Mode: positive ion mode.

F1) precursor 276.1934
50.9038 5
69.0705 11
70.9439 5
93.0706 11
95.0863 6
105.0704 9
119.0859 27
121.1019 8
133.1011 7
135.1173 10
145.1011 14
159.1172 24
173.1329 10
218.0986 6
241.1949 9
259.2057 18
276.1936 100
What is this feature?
Low-mass fragments fit 135.1173 C10H15+, 121.1019 C9H13+, 95.0863 C7H11+, 93.0706 C7H9+, 69.0705 C5H9+. Elutes at 6.5 min.

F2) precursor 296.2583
57.0707 63 C4H9+
67.0550 19 C5H7+
69.0706 10 C5H9+
71.0863 72 C5H11+
79.0549 7 C6H7+
81.0706 50 C6H9+
83.0860 7 C6H11+
93.0703 12 C7H9+
95.0861 22 C7H11+
97.1016 7 C7H13+
107.0861 6 C8H11+
109.1015 11 C8H13+
119.0857 4
121.1014 36 C9H13+
123.0806 15 C8H11O+
123.1169 22 C9H15+
135.1171 9 C10H15+
139.1117 16 C9H15O+
141.1275 100 C9H17O+
142.1303 5
153.1276 5 C10H17O+
156.1385 6 C9H18NO+
159.1386 5 C9H19O2+
169.1589 6 C11H21O+
181.1592 6 C12H21O+
183.1377 33 C11H19O2+
195.1743 6 C13H23O+
232.9284 7
233.2260 5 C17H29+ loss of CH5NO2
243.2096 4
250.9387 8
251.2370 7 C17H31O+ loss of CH3NO
261.2221 16 C18H29O+ loss of H2O + NH3
279.2317 47 C18H31O2+ loss of NH3
280.2343 7
296.2576 18 C18H34NO2+ precursor
Identity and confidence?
Likely formula C18H30O2 ([M+NH4]+, ion C18H34NO2+). (p = 0.70). Elutes at 6.3 min.

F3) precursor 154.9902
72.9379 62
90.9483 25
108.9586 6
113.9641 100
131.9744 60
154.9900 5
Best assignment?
Reads as inorganic or metal-containing ion. (p = 0.80). Elutes at 6.1 min.

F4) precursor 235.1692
57.0707 28 C4H9+
84.9603 5
161.1479 4
179.1067 29 C11H15O2+ loss of C4H8
180.1098 5
197.8946 4
235.1693 100 C15H23O2+ precursor
What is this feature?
Tentatively 3,5-Ditert-butyl-4-hydroxybenzaldehyde, CC(C)(C)c1cc(C=O)cc(C(C)(C)C)c1O (C15H22O2, [M+H]+). (p = 0.68). Elutes at 6.3 min.
Possible structures for C15H22O2 [M+H]+ (probability): 3,5-Ditert-butyl-4-hydroxybenzaldehyde, CC(C)(C)c1cc(C=O)cc(C(C)(C)C)c1O 68% | 3,5-Di-tert-butylsalicylaldehyde, CC(C)(C)c1cc(C=O)c(O)c(C(C)(C)C)c1 19% | 3,5-Di-tert-butylbenzoic acid, CC(C)(C)c1cc(C(=O)O)cc(C(C)(C)C)c1 3% | something else 10%

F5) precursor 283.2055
118.1182 6
132.8615 6
159.0805 28 C11H11O+
161.0958 51 C11H13O+
243.1353 23
283.2057 100 C20H27O+ precursor
Which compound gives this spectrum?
Tentative composition C20H27O+. (p = 0.51). Elutes at 6.2 min.

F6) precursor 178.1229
58.0661 22 C3H8N+
65.0362 4
87.0629 4
91.0548 15 C7H7+ loss of C4H9NO
118.9234 4
119.0495 65 C8H7O+ loss of C3H9N
124.0371 5
128.9511 8
129.1022 4
146.9621 9
155.9748 5
172.9525 5
178.1226 100 C11H16NO+ precursor
Best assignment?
The ion is C11H16NO+. A better scan would help confirm this. (p = 0.98). Elutes at 6.1 min.
Possible structures for C11H16NO [M]+ (probability): (2-formylphenyl)methyl-trimethylazanium, C[N+](C)(C)Cc1ccccc1C=O 21% | trimethyl(phenacyl)azanium, C[N+](C)(C)CC(=O)c1ccccc1 12% | (3-formylphenyl)methyl-trimethylazanium, C[N+](C)(C)Cc1cccc(C=O)c1 9% | (4-formylphenyl)methyl-trimethylazanium, C[N+](C)(C)Cc1ccc(C=O)cc1 5% | something else 53%

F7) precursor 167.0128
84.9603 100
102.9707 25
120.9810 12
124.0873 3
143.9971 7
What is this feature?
Reads as inorganic or metal-containing ion. (p = 0.80). Elutes at 6.1 min.

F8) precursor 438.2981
59.9467 6
84.0812 6 C5H10N+
139.8813 7
142.0930 6
155.0114 8 C3H8O5P+
161.0327 8
212.8187 7
261.7134 6
266.2845 100 C18H36N+
267.2871 14
284.2936 41
285.2966 8
309.7929 8
374.2286 7
420.2891 12 C21H43NO5P+ loss of H2O
438.2973 26 C21H45NO6P+ precursor
Annotation?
Likely formula C21H44NO6P ([M+H]+, ion C21H45NO6P+). A better scan would help confirm this. (p = 0.91). Elutes at 6.4 min.
Possible structures for C21H44NO6P [M+H]+ (probability): CCCCCCCCCCCCCCC=CNCCOP(=O)(O)OCC(O)CO (in silico) 6% | CCCCCCCCCCCCCCC=COCC(CO)OP(=O)(O)OCCN 5% | something else 89%

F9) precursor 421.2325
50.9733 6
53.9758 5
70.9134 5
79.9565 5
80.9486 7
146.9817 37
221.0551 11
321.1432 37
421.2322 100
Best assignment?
Likely Tri(butoxyethyl)phosphate, CCCCOCCOP(=O)(OCCOCCCC)OCCOCCCC (C18H39O7P, [M+Na]+). Elutes at 6.5 min.

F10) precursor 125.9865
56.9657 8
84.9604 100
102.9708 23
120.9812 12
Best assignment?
Reads as calcium adduct ion (CaC3H4NO2+). (p = 0.65). Elutes at 6.1 min.

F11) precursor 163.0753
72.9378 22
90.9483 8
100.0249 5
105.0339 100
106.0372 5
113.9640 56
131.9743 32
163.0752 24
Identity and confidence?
The ion is C10H11O2+. Elutes at 6.5 min.

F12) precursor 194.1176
58.0660 22 C3H8N+
107.0493 2 C7H7O+ loss of C4H9NO
111.9685 5
112.9671 4
129.9788 3
130.9772 3
135.0441 59 C8H7O2+ loss of C3H9N
148.9772 3
194.1176 100 C11H16NO2+ precursor
Annotation?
Tentatively (4-carboxyphenyl)methyl-trimethylazanium, C[N+](C)(C)Cc1ccc(C(=O)O)cc1 (C11H16NO2, [M]+). (p = 0.58). Elutes at 6.4 min.
Possible structures for C11H16NO2 [M]+ (probability): (4-carboxyphenyl)methyl-trimethylazanium, C[N+](C)(C)Cc1ccc(C(=O)O)cc1 58% | (3-carboxyphenyl)methyl-trimethylazanium, C[N+](C)(C)Cc1cccc(C(=O)O)c1 6% | something else 36%

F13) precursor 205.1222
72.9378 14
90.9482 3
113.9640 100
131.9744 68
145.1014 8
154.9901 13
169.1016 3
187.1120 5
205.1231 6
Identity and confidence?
Reads as inorganic or metal-containing ion. (p = 0.80). Elutes at 6.6 min.

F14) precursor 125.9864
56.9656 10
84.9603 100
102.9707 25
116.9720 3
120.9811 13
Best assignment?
Reads as calcium adduct ion (CaC3H4NO2+). (p = 0.65). Elutes at 6.6 min.

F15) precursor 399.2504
51.9475 3
55.0551 32 C4H7+
56.9656 6
57.0707 88 C4H9+
59.0501 8 C3H7O+
64.9783 4
65.9468 3
78.1008 3
83.0861 37 C6H11+
98.9848 18 H4O4P+
101.0965 50 C6H13O+
125.0001 7 C2H6O4P+
143.0109 21 C2H8O5P+
199.0731 100 C6H16O5P+
299.1617 32 C12H28O6P+
341.1784 68
358.1557 10
359.1897 43
365.0817 4
377.2008 8
399.2476 7 C18H40O7P+ precursor
Which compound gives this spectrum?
Tentatively Tri(butoxyethyl)phosphate, CCCCOCCOP(=O)(OCCOCCCC)OCCOCCCC (C18H39O7P, [M+H]+). Class: Organic phosphoric acids and derivatives. (p = 0.65). Elutes at 6.6 min.
Possible structures for C18H39O7P [M+H]+ (probability): Tri(butoxyethyl)phosphate, CCCCOCCOP(=O)(OCCOCCCC)OCCOCCCC 65% | tris(2-butan-2-yloxyethyl) phosphate, CCC(C)OCCOP(=O)(OCCOC(C)CC)OCCOC(C)CC 5% | tris[2-(2-methylpropoxy)ethyl] phosphate, CC(C)COCCOP(=O)(OCCOCC(C)C)OCCOCC(C)C 5% | something else 25%

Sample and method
Sample origin: Rattus norvegicus
Mass spectrometer: Q Exactive
Extract: methanol-water methanol-water (4:1)
Method: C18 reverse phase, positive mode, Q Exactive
Time: time point 4
Treatment: control diet
Strain: Sprague Dawley
Sleep: sleep deprivation
Latitude and longitude as deposited: 42.06 N, 87.67 W
Material: blood plasma
Dataset: ONR Primary - Stool and Plasma
